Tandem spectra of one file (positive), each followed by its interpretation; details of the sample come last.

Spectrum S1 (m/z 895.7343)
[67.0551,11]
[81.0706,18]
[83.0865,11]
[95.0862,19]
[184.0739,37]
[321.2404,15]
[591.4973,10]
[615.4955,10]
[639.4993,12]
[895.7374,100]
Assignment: Small ions: 95.0862 C7H11+, 83.0865 C6H11+, 81.0706 C6H9+, 67.0551 C5H7+. No confident formula. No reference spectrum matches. Eluted at 895 s.

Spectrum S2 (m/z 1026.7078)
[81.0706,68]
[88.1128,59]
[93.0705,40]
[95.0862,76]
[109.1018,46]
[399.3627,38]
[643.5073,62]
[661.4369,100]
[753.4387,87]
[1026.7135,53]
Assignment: Small ions: 109.1018 C8H13+, 95.0862 C7H11+, 93.0705 C7H9+, 88.1128 C5H14N+, 81.0706 C6H9+. No confident formula. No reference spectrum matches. Eluted at 894 s.

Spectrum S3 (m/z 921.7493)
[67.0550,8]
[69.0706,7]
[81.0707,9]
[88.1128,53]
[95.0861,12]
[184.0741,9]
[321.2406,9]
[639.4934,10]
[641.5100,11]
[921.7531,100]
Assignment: Tentative composition C57H102NaO7+. Eluted at 895 s.
Fragment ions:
921.7531 = C57H102NaO7+ (precursor)
641.5100 = C39H70NaO5+
321.2406 = C18H34NaO3+
95.0861 = C7H11+
81.0707 = C6H9+
69.0706 = C5H9+
67.0550 = C5H7+

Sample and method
Organism: Homo sapiens
Acquired on: Q-Exactive
Study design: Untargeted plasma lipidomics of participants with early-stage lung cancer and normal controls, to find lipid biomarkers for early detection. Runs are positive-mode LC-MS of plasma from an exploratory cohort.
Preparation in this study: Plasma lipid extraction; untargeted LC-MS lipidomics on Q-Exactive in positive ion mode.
Clinical group: early-stage lung cancer
Material: plasma
Method: positive mode LC-MS, Q-Exactive
Dataset: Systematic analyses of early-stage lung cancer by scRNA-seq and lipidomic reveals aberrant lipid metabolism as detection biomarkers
